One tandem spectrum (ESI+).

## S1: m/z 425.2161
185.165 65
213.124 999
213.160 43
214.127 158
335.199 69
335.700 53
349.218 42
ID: Ion formula probably C23H29N4O4+. Retention 3.2 min.
Assigned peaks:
  213.160 C11H21N2O2+
  213.124 C10H17N2O3+
  185.165 C10H21N2O+

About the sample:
Sample origin: Sorangium cellulosum
Instrument: maXis 4G
Preparation in this study: Culture extracts (pools of three biological replicates) and medium blank extracts; LC-MS on maXis 4G qTOF, auto-MS2 versus SPL-MS2 acquisition.
Sample metadata: medium: A medium; method: SPL-MS2; extract: culture extract; strain: So ceGT47
Data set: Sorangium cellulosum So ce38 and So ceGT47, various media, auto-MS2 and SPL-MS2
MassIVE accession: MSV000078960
